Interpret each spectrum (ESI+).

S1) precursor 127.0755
53.039;9 C4H5+
55.018;10 C3H3O+
55.055;13 C4H7+
57.034;10 C3H5O+
57.070;17 C4H9+
67.054;10 C5H7+
69.034;12 C4H5O+
71.049;23 C4H7O+
79.054;16 C6H7+
81.034;44 C5H5O+
81.070;93 C6H9+
82.065;35
83.049;100 C5H7O+
83.085;10 C6H11+
84.044;9
85.028;69 C4H5O2+
85.065;28 C5H9O+
86.060;7
98.060;5
99.044;17 C5H7O2+
99.080;28 C6H11O+
100.076;94
109.028;88
109.065;34 C7H9O+
110.024;6
110.060;7
111.044;19 C6H7O2+
127.074;75 precursor
Call: Ion C7H11O2+, likely [M+H]+ of C7H10O2; structure open. RT 29 s.

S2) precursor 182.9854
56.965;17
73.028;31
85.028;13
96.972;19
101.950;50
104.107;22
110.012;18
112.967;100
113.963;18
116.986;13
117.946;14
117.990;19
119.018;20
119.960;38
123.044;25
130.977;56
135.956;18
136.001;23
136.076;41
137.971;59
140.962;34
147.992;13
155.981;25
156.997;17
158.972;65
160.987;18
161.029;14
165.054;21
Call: Likely inorganic or metal-containing ion. This scan alone may not settle the call. RT 15 s.

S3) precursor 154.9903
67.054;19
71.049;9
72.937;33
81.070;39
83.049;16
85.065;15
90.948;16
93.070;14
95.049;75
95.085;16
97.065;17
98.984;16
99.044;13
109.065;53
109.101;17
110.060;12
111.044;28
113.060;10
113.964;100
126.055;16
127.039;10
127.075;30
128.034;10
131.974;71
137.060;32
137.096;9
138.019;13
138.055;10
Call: Probably not a sample metabolite as such: iron adduct ion, FeC4H7N2O+. RT 30 s.

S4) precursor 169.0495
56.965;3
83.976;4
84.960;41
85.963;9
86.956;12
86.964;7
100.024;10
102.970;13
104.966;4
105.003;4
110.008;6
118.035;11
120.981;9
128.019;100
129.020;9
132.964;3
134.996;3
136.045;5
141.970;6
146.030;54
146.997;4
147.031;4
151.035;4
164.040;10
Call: Composition C8H9O4+; not identified further. This scan alone may not settle the call. Much of the strong signal is not assigned to this ion. RT 14 s.

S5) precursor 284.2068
89.060;50 C4H9O2+
133.086;42 C6H13O3+
151.096;4 C6H15O4+
177.112;8
239.149;100 C10H23O6+
240.152;6
Call: Tentatively 3,6,9,12,15-Pentaoxaheptadecan-1-ol, CCOCCOCCOCCOCCOCCO (C12H26O6, [M+NH4]+). Class: Organooxygen compounds. RT 37 s.
Structure candidates for C12H26O6 [M+NH4]+, most likely first: 3,6,9,12,15-Pentaoxaheptadecan-1-ol, CCOCCOCCOCCOCCOCCO, p=0.55; not listed, p=0.45

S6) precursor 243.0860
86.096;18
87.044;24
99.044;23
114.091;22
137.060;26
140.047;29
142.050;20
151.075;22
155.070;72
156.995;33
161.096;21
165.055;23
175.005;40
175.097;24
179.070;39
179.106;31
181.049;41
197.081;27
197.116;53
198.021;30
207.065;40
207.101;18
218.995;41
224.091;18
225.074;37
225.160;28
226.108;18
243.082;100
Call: Neutral losses: H2O to 225.074, 2 H2O to 207.065, CH2O2 to 197.081, CH2O2 + H2O to 179.070. Fragments with one fitting formula: 155.070 C8H11O3+, 151.075 C9H11O2+, 137.060 C8H9O2+, 99.044 C5H7O2+, 87.044 C4H7O2+. No confident formula. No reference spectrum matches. RT 37 s.

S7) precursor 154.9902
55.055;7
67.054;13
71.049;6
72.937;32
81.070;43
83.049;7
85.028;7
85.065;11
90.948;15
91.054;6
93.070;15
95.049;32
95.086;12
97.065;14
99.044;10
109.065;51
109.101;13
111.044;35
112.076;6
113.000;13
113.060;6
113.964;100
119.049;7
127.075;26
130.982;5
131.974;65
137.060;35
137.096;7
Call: Probably not a sample metabolite as such: iron adduct ion, FeC4H7N2O+. RT 43 s.

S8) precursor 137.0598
55.018;3 C3H3O+
67.054;5 C5H7+
79.054;6 C6H7+
81.034;3 C5H5O+
81.070;19 C6H9+
82.065;2
91.054;45 C7H7+
92.058;7
93.070;5 C7H9+
94.041;1
94.065;5
95.049;12 C6H7O+
95.085;4
96.044;2
109.065;23 C7H9O+
109.101;2
110.060;21
118.065;2
119.049;5 C8H7O+
119.060;4
119.085;2
120.044;4
121.028;11 C7H5O2+
122.036;8 C7H6O2+•
126.044;2
128.034;2
137.060;100 precursor
Call: Ion C8H9O2+, likely [M+H]+ of C8H8O2; structure open. RT 31 s.
Structure candidates for C8H8O2 [M+H]+, most likely first: 4-ethylcyclohexa-3,5-diene-1,2-dione, CCC1=CC(=O)C(=O)C=C1, p=0.05; 3-ethylcyclohexa-3,5-diene-1,2-dione, CCC1=CC=CC(=O)C1=O, p=0.05; 2,6-Dimethylbenzoquinone, CC1=CC(=O)C=C(C)C1=O, p=0.04; not listed, p=0.86

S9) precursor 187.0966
67.054;11 C5H7+
71.049;10 C4H7O+
81.070;62 C6H9+
85.028;10 C4H5O2+
85.065;10 C5H9O+
95.049;10 C6H7O+
95.086;23 C7H11+
97.065;16 C6H9O+
99.044;15 C5H7O2+
99.080;40 C6H11O+
105.070;10 C8H9+
109.065;40 C7H9O+
111.044;12 C6H7O2+
123.044;10 C7H7O2+
123.080;52 C8H11O+
127.039;10 C6H7O3+
127.075;41 C7H11O2+
141.055;26 C7H9O3+
141.091;100 C8H13O2+
142.123;17
144.081;12
146.060;59
151.075;41 C9H11O2+
168.101;11
169.049;13
169.086;43 C9H13O3+
170.079;10
187.095;27 precursor
Call: Ion C9H15O4+, likely [M+H]+ of C9H14O4; structure open. RT 39 s.

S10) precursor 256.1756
87.044;3
89.060;100 C4H9O2+ (piece *CCOCCO)
107.070;4
133.086;70 C6H13O3+ (piece *CCOCCOCCO)
151.096;6 C6H15O4+ (piece *OCCOCCOCCO)
177.112;11 C8H17O4+ (piece *CCOCCOCCOCCO)
193.085;3
195.123;5 C8H19O5+ (piece *OCCOCCOCCOCCO)
238.107;4
239.095;3
239.149;100 C10H23O6+
240.152;6
Call: Likely pentaethylene glycol, OCCOCCOCCOCCOCCO (C10H22O6, [M+NH4]+). Class: Organooxygen compounds. RT 38 s.
Structure candidates for C10H22O6 [M+NH4]+, most likely first: pentaethylene glycol, OCCOCCOCCOCCOCCO, p=0.90; not listed, p=0.10

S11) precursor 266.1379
59.049;5 C3H7O+
99.044;5 C5H7O2+
100.076;100
100.112;12
101.079;3
109.065;3
135.081;4 C9H11O+
149.023;3
159.080;3
161.096;4 C11H13O+
175.075;3
183.117;3
193.050;6 C10H9O4+
201.127;3
203.022;9
203.107;6 C13H15O2+
221.032;4
229.122;6
231.103;4
242.995;4
247.133;4
248.092;7
248.129;8 C14H18NO3+
249.086;5
249.113;4
266.139;60 precursor
Call: Tentative composition C14H20NO4+. RT 47 s.

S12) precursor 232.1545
72.081;14 C4H10N+
74.060;5 C3H8NO+
85.028;20 C4H5O2+
86.024;4 C3H4NO2+
86.096;14 C5H12N+
97.065;4
99.044;13 C5H7O2+
100.112;6 C6H14N+
114.091;4 C6H12NO+
132.029;13 C4H6NO4+
134.117;5 C6H16NO2+
143.070;100 C7H11O3+
144.073;4
151.075;7 C9H11O2+
159.065;6 C7H11O4+
165.050;5
169.086;8 C9H13O3+
173.082;6 C8H13O4+
179.071;6
186.113;4 C9H16NO3+
188.118;11
196.096;5
197.081;12
209.040;10
214.107;8
214.143;6 C11H20NO3+
215.090;14
232.155;67 precursor
Call: Tentative composition C11H22NO4+. RT 40 s.

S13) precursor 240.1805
87.044;4 C4H7O2+
89.060;100 C4H9O2+
90.063;8
99.044;4 C5H7O2+
107.070;6 C4H11O3+ (piece *OCCOCCO)
133.086;45
134.089;5
138.055;3
148.076;4
151.096;5 C6H15O4+ (piece *OCCOCCOCCO)
165.055;5
177.112;6 C8H17O4+
181.049;3
194.081;16
195.123;70 C8H19O5+
196.125;4
204.065;4
222.040;5
222.076;12
222.111;6
Call: Likely 3,6,9,12-Tetraoxatetradecan-1-ol, CCOCCOCCOCCOCCO (C10H22O5, [M+NH4]+). Class: Organooxygen compounds. This scan alone may not settle the call. RT 25 s.
Structure candidates for C10H22O5 [M+NH4]+, most likely first: 3,6,9,12-Tetraoxatetradecan-1-ol, CCOCCOCCOCCOCCO, p=0.72; not listed, p=0.28

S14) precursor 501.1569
70.065;1
72.081;1
97.028;1
100.112;1
137.060;25 C8H9O2+
138.063;3
317.085;4 C11H18NaO9+
369.115;2 C15H22NaO9+
501.158;100 precursor
Call: [M+Na]+ of C20H30O13; a weak lead is Kelampayoside A, COc1cc(OC2OC(COC3OCC(O)(CO)C3O)C(O)C(O)C2O)cc(OC)c1OC or something close to it. RT 43 s.
Structure candidates for C20H30O13 [M+Na]+, most likely first: Kelampayoside A, COc1cc(OC2OC(COC3OCC(O)(CO)C3O)C(O)C(O)C2O)cc(OC)c1OC, p=0.10; COc1cc(OC2OC(COC3OCC(O)C(O)C3O)C(O)C(O)C2O)cc(OC)c1OC, p=0.05; not listed, p=0.85

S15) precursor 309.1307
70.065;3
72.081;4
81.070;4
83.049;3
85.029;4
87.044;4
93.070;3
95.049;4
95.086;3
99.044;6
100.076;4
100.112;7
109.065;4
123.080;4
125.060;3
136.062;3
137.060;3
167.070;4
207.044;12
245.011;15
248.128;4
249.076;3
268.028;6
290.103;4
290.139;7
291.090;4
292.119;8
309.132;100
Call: Fragments with one fitting formula: 167.070 C9H11O3+, 137.060 C8H9O2+, 136.062 C5H6N5+, 125.060 C7H9O2+, 123.080 C8H11O+, 109.065 C7H9O+, 100.112 C6H14N+, 100.076 C5H10NO+, 99.044 C5H7O2+, 95.086 C7H11+, 95.049 C6H7O+, 93.070 C7H9+, 87.044 C4H7O2+, 85.029 C4H5O2+, 83.049 C5H7O+, 81.070 C6H9+, 72.081 C4H10N+, 70.065 C4H8N+. No confident formula. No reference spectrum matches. RT 48 s.

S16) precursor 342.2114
70.065;11
72.081;11
87.044;24 C4H7O2+
89.060;49 C4H9O2+
99.044;9 C5H7O2+
100.076;13
100.112;56
103.039;68 C4H7O3+
105.033;21 C7H5O+
131.070;15 C6H11O3+
133.086;31 C6H13O3+
147.065;13 C6H11O4+
163.075;48 C10H11O2+
163.095;8
175.097;10 C8H15O4+
177.112;16 C8H17O4+
181.049;17 C9H9O4+
191.091;14
203.022;9
221.031;7
251.149;8 C11H23O6+
269.160;16
279.145;20
297.154;100 C12H25O8+
298.158;7
324.109;10
324.146;11
324.181;8
Call: Tentative composition C14H32NO8+. RT 33 s.

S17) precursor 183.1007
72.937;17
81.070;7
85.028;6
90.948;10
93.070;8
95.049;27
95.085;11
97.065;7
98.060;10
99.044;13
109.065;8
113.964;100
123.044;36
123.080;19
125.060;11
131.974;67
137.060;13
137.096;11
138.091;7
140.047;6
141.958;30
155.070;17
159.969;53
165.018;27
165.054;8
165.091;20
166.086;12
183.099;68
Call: Neutral losses: H2O to 165.091, C2H4 to 155.070, C2H6O to 137.060, C2H4O2 to 123.080. Fragments with one fitting formula: 155.070 C8H11O3+, 138.091 C8H12NO+, 137.096 C9H13O+, 137.060 C8H9O2+, 125.060 C7H9O2+, 123.080 C8H11O+, 123.044 C7H7O2+, 109.065 C7H9O+, 99.044 C5H7O2+, 97.065 C6H9O+, 95.085 C7H11+, 95.049 C6H7O+, 93.070 C7H9+, 85.028 C4H5O2+, 81.070 C6H9+. No confident formula. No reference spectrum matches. RT 41 s.

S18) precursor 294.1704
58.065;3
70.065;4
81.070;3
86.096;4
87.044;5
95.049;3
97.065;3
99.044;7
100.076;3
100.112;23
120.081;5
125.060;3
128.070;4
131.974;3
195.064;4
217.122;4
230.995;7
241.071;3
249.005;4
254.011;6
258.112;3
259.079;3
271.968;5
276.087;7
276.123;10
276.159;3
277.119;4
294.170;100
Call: Neutral losses: H2O to 276.159. Fragments with one fitting formula: 128.070 C6H10NO2+, 125.060 C7H9O2+, 120.081 C8H10N+, 100.112 C6H14N+, 100.076 C5H10NO+, 99.044 C5H7O2+, 97.065 C6H9O+, 95.049 C6H7O+, 87.044 C4H7O2+, 86.096 C5H12N+, 81.070 C6H9+, 70.065 C4H8N+, 58.065 C3H8N+. No confident formula. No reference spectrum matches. RT 37 s.

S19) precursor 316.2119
84.081;3
85.065;4 C5H9O+
100.076;3 C5H10NO+
102.091;3 C5H12NO+
115.039;3 C5H7O3+
123.117;3 C9H15+
126.055;4 C6H8NO2+
159.065;13 C7H11O4+
176.092;19 C7H14NO4+
214.963;4
216.123;71 C10H18NO4+
217.126;4
316.212;100 precursor
Call: Tentatively COC(=O)CCC(=O)OCCN1C(C)(C)CC(O)CC1(C)C (C16H29NO5, [M+H]+). RT 19 s.
Structure candidates for C16H29NO5 [M+H]+, most likely first: COC(=O)CCC(=O)OCCN1C(C)(C)CC(O)CC1(C)C, p=0.63; C=C(CC(=O)OC)OOCCN1C(C)(C)CC(O)CC1(C)C, p=0.06; COC(=O)CCC(=O)OCCN1C(C)(C)CCC(O)C1(C)C, p=0.03; not listed, p=0.28

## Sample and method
Source given for the study: built environment
Instrument: Q Exactive
Run details: extract: 50% ethanol; surface location: Male Statue; material: wood surface swab; setting: teaching building; method: C18 positive ESI Q Exactive Plus
Project: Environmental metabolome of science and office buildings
